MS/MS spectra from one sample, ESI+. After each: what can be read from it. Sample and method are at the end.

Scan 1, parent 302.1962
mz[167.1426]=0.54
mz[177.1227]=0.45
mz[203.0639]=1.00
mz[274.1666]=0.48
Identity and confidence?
Tentative composition C15H28NO5+. This scan alone may not settle the call. Some main peaks are unassigned, so the spectrum may be mixed. The spectrum may be mixed. Elutes at 56 s. Collision energy 30.

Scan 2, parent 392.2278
mz[88.1121]=0.25
mz[97.0650]=0.13 C6H9O+
mz[99.0444]=0.19 C5H7O2+
mz[113.0595]=0.47 C6H9O2+
mz[149.0238]=0.15 C8H5O3+
mz[376.2596]=1.00
Identity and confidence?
Tentative composition C18H34NO8+. The call may need more than this one scan. Estimated probability 0.82. Elutes at 55 s. Collision energy 30.

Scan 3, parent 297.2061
mz[109.1009]=0.28 C8H13+
mz[111.0805]=0.20 C7H11O+
mz[121.1016]=0.18 C9H13+
mz[123.1167]=0.23 C9H15+
mz[133.0649]=0.32 C9H9O+
mz[141.0915]=0.15 C8H13O2+
mz[151.1118]=0.18 C10H15O+
mz[165.1286]=0.13
mz[279.2339]=0.19
mz[297.2046]=1.00 C17H29O4+ precursor
Which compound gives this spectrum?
Tentative composition C17H29O4+. This scan alone may not settle the call. Estimated probability 0.76. The spectrum may be mixed. Elutes at 55 s. Collision energy 30.
Candidates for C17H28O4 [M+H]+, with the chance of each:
  10-Deoxymethynolide, CCC1OC(=O)C(C)C(O)C(C)CC(C)C(=O)C=CC1C, p=22%
  CC1CCC2C(C)C(C)OC3COC4(C)CCC1C32OO4, p=7%
  CCCC1C(=O)C(C(=O)OC)C(C(C)C)C(C(C)C)C1=O, p=3%
  other, p=68%

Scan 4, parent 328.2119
mz[74.0961]=0.28 C4H12N+
mz[85.0285]=0.98 C4H5O2+
mz[88.1119]=0.61 C5H14N+
mz[88.9352]=0.29
mz[187.1012]=0.29
mz[210.2316]=0.29
mz[246.1341]=1.00 C11H20NO5+ (C6H10 lost)
What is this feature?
Tentative composition C17H30NO5+. Estimated probability 0.67. The spectrum may be mixed. Elutes at 58 s. Collision energy 30.

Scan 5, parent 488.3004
mz[74.0963]=1.00 C4H12N+
mz[99.1193]=0.02
mz[119.0856]=0.10 C9H11+
mz[269.0011]=0.05
mz[293.7369]=0.02
mz[294.1057]=0.03
mz[353.3623]=0.02
Identity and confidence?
Tentative composition C28H42NO6+. Estimated probability 0.63. Elutes at 58 s. Collision energy 30.

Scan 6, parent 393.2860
mz[113.0599]=0.02
mz[117.8465]=0.02
mz[376.2595]=1.00 C21H34N3O3+ (NH3 lost)
mz[377.2635]=0.05
What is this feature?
Tentative composition C21H37N4O3+. Estimated probability 0.85. Elutes at 58 s. Collision energy 30.

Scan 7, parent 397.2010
mz[69.0334]=0.03
mz[119.0854]=1.00 C9H11+
mz[124.1539]=0.02
mz[167.9812]=0.03
mz[375.7525]=0.03
Identity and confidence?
Tentative composition C24H29O5+. Estimated probability 0.72. Elutes at 56 s. Collision energy 30.

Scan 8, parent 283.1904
mz[99.0805]=0.39 C6H11O+
mz[109.1009]=1.00 C8H13+
mz[111.0800]=0.52 C7H11O+
mz[121.1004]=0.44 C9H13+
mz[123.1166]=0.58 C9H15+
mz[135.1168]=0.74 C10H15+
mz[179.1061]=0.56 C11H15O2+
mz[244.0712]=0.42
mz[244.1010]=0.42
mz[253.7881]=0.46
What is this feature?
Ion formula C16H27O4+; adduct and structure open. This scan alone may not settle the call. Estimated probability 0.95. Elutes at 54 s. Collision energy 30.

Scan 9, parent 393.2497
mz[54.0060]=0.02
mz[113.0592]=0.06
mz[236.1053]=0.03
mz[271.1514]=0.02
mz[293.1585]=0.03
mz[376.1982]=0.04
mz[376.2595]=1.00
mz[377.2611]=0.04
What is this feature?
Ion formula C20H33N4O4+; adduct and structure open. This scan alone may not settle the call. Some main peaks are unassigned, so the spectrum may be mixed. The spectrum may be mixed. Elutes at 56 s. Collision energy 30.

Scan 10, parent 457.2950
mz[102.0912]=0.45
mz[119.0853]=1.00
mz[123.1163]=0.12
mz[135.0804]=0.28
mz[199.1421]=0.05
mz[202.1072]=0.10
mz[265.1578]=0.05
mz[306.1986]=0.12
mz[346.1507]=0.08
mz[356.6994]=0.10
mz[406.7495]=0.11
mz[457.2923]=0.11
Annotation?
Small ions: 135.0804 C9H11O+, 123.1163 C9H15+, 119.0853 C9H11+, 102.0912 C5H12NO+. The spectrum may be mixed. Elutes at 54 s. Collision energy 30.

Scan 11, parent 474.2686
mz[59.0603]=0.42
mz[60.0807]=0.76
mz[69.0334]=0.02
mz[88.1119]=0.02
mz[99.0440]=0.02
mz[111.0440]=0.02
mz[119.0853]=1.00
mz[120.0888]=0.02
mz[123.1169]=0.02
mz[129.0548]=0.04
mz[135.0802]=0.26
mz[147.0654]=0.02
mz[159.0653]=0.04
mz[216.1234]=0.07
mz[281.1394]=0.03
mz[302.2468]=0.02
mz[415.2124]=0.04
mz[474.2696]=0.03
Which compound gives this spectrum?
Small ions: 135.0802 C9H11O+, 119.0853 C9H11+, 60.0807 C3H10N+, 59.0603 C2H7N2+. The spectrum may be mixed. Elutes at 57 s. Collision energy 30.

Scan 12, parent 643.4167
mz[84.0807]=0.03
mz[86.0957]=0.03
mz[108.9457]=0.02
mz[123.1167]=0.13 C9H15+
mz[146.1174]=0.87 C7H16NO2+
mz[159.0656]=0.02
mz[166.1590]=0.03
mz[172.1331]=0.06 C9H18NO2+
mz[184.1701]=0.07 C11H22NO+
mz[216.1230]=0.26 C10H18NO4+
mz[228.1957]=0.05 C13H26NO2+
mz[260.1468]=0.03
mz[298.2014]=0.15 C16H28NO4+
mz[429.2964]=0.08 C22H41N2O6+
mz[511.3716]=0.04
mz[537.7998]=0.03
mz[643.4169]=1.00 C33H59N2O10+ precursor
What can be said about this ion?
Tentative composition C33H59N2O10+. Estimated probability 0.55. Elutes at 56 s. Collision energy 30.

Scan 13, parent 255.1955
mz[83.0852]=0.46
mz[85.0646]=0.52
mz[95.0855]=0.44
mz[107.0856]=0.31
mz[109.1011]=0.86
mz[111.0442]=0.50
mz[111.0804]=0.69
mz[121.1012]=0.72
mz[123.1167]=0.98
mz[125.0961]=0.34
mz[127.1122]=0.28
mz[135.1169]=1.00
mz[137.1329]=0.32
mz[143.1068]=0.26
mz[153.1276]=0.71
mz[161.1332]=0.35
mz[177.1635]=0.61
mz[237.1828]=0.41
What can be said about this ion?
Small ions: 143.1068 C8H15O2+, 135.1169 C10H15+, 125.0961 C8H13O+, 123.1167 C9H15+, 121.1012 C9H13+, 111.0804 C7H11O+, 111.0442 C6H7O2+, 109.1011 C8H13+, 107.0856 C8H11+, 95.0855 C7H11+, 85.0646 C5H9O+, 83.0852 C6H11+. The spectrum may be mixed. Elutes at 54 s. Collision energy 30.

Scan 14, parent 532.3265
mz[90.8598]=0.05
mz[100.1122]=0.16 C6H14N+
mz[104.1070]=0.08 C5H14NO+
mz[108.8986]=0.05
mz[118.0857]=0.11 C5H12NO2+
mz[118.1224]=1.00 C6H16NO+
mz[119.0857]=0.19 C9H11+
mz[184.1707]=0.07
mz[267.9480]=0.05
mz[318.0480]=0.05
Annotation?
Tentative composition C30H46NO7+. Another ion of the same compound would help confirm this. Estimated probability 0.71. Elutes at 55 s. Collision energy 30.

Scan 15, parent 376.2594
mz[60.0807]=0.03 C3H10N+
mz[88.1120]=0.05 C5H14N+
mz[99.0436]=0.03 C5H7O2+
mz[113.0590]=0.03 C6H9O2+
mz[204.9392]=0.03
mz[293.1874]=0.02 C19H23N3+•
mz[298.9236]=0.02
mz[302.1846]=0.05
mz[376.2589]=1.00 C21H34N3O3+ precursor
Identity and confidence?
Tentative composition C21H34N3O3+. Another ion of the same compound would help confirm this. Estimated probability 0.88. The spectrum may be mixed. Elutes at 56 s. Collision energy 30.

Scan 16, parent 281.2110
mz[57.0334]=0.10 C3H5O+
mz[61.0284]=0.05 C2H5O2+
mz[69.0334]=0.26 C4H5O+
mz[83.0492]=0.10 C5H7O+
mz[85.0285]=0.09 C4H5O2+
mz[91.0388]=0.11 C3H7O3+
mz[104.9923]=0.10
mz[107.0855]=0.25 C8H11+
mz[111.0437]=0.13 C6H7O2+
mz[119.0855]=0.10 C9H11+
mz[121.1009]=0.05 C9H13+
mz[123.0803]=0.05 C8H11O+
mz[129.0545]=0.11 C6H9O3+
mz[135.0804]=1.00 C9H11O+
mz[147.0648]=0.07
mz[263.1656]=0.05
mz[263.1995]=0.04 C17H27O2+ (H2O lost)
mz[281.2138]=0.05 C17H29O3+ precursor
Annotation?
Tentative composition C17H29O3+. Estimated probability 0.74. The spectrum may be mixed. Elutes at 58 s. Collision energy 30.
Candidates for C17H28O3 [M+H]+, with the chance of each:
  Dihydropanaxacol, CCCCCCCC(O)C(O)CC#CC#CC(O)CC, p=12%
  other, p=88%

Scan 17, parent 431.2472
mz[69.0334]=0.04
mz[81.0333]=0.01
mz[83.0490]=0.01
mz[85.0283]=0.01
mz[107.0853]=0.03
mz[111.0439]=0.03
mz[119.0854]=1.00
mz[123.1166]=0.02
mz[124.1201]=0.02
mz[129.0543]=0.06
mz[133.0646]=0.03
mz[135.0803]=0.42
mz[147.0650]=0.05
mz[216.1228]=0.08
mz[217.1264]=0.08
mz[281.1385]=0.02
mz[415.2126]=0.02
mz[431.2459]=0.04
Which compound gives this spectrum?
Ion formula C21H36NO8+; adduct and structure open. The selected precursor is its M+1 isotope peak. Estimated probability 0.97. Elutes at 56 s. Collision energy 30.

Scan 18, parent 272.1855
mz[58.0652]=0.53 C3H8N+
mz[88.0757]=0.40 C4H10NO+
mz[106.0860]=0.20 C4H12NO2+
mz[109.1006]=0.27 C8H13+
mz[111.0440]=0.28 C6H7O2+
mz[123.1170]=0.63 C9H15+
mz[127.1120]=0.29 C8H15O+
mz[149.1325]=0.21 C11H17+
mz[166.1597]=0.18 C11H20N+
mz[167.1062]=0.35 C10H15O2+
mz[167.1423]=0.23 C11H19O+
mz[172.1337]=0.37 C9H18NO2+
mz[178.1595]=0.19 C12H20N+ (C2H6O4 lost)
mz[196.1695]=0.20 C12H22NO+ (C2H4O3 lost)
mz[209.1190]=0.18
mz[237.1847]=0.38
mz[254.2119]=0.21
mz[272.1858]=1.00 C14H26NO4+ precursor
Identity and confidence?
Tentative composition C14H26NO4+. Estimated probability 0.68. The spectrum may be mixed. Elutes at 54 s. Collision energy 30.

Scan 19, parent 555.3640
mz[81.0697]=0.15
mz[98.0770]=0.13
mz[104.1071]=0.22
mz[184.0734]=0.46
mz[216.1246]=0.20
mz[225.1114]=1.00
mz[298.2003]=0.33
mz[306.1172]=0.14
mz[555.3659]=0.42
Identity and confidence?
Small ions: 104.1071 C5H14NO+, 81.0697 C6H9+. Elutes at 56 s. Collision energy 30.

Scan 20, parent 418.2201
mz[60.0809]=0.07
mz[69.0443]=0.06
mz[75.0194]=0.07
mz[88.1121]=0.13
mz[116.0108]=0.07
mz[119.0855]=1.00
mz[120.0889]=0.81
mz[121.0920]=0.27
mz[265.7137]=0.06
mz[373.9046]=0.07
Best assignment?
Small ions: 119.0855 C9H11+, 88.1121 C5H14N+, 69.0443 C3H5N2+, 60.0809 C3H10N+. Elutes at 55 s. Collision energy 30.

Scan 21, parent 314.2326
mz[58.0652]=0.72 C3H8N+
mz[60.0806]=0.82 C3H10N+
mz[76.8755]=0.62
mz[88.1121]=0.76 C5H14N+
mz[91.8613]=0.73
mz[123.1164]=1.00 C9H15+
Best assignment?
Tentative composition C17H32NO4+. This scan alone may not settle the call. Estimated probability 0.80. The spectrum may be mixed. Elutes at 54 s. Collision energy 30.

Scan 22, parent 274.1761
mz[102.0914]=0.22 C5H12NO+
mz[113.0599]=0.19 C6H9O2+
mz[113.0965]=0.24 C7H13O+
mz[116.0701]=0.28 C5H10NO2+
mz[128.0707]=0.63 C6H10NO2+
mz[130.0865]=0.28 C6H12NO2+
mz[137.1324]=0.16 C10H17+
mz[153.1282]=0.21
mz[173.1288]=1.00 C8H17N2O2+
mz[179.1451]=0.15
mz[193.1230]=0.13
mz[197.1537]=0.26
mz[211.1362]=0.15
mz[221.1206]=0.14
mz[239.1284]=0.28
mz[274.1745]=0.64 C12H24N3O4+ precursor
What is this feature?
Tentative composition C12H24N3O4+. This scan alone may not settle the call. Estimated probability 0.79. The spectrum may be mixed. Elutes at 54 s. Collision energy 30.

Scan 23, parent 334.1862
mz[71.8935]=0.35
mz[81.9339]=0.43
mz[97.0648]=1.00 C6H9O+
mz[101.0595]=0.41 C5H9O2+
mz[102.0911]=0.39
mz[113.0599]=0.83 C6H9O2+
mz[115.0751]=0.56 C6H11O2+
mz[123.1169]=0.58 C9H15+
mz[156.1394]=0.42
mz[169.0871]=0.43
mz[284.8293]=0.37
mz[288.2082]=0.31
Which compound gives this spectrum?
Ion formula C15H28NO7+; adduct and structure open. This scan alone may not settle the call. Estimated probability 0.95. Elutes at 55 s. Collision energy 30.

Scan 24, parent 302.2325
mz[99.0806]=0.57 C6H11O+
mz[111.0803]=0.58 C7H11O+
mz[113.0962]=0.67 C7H13O+
mz[153.1268]=0.49 C10H17O+
mz[203.0641]=1.00
mz[226.1810]=0.58
mz[240.1075]=0.44
Best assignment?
Tentative composition C16H32NO4+. This scan alone may not settle the call. Estimated probability 0.75. The spectrum may be mixed. Elutes at 58 s. Collision energy 30.

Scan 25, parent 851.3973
mz[184.0736]=0.03
mz[437.1937]=1.00 C24H30NaO6+
mz[438.1989]=0.05
Identity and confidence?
Tentative composition C48H60NaO12+. Estimated probability 0.73. Elutes at 57 s. Collision energy 30.

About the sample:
Species: Caenorhabditis elegans
Instrument: Thermo Orbitrap ID-X Tribrid
Time: day 1 adult
Method: positive mode lipidomics, C18
Medium: NGM plates with OP50, 51 mM NaCl
Genotype: wild type
Material: whole worms (day 1 adults)
Run details: sample source: C.Elegans tissue
Dataset: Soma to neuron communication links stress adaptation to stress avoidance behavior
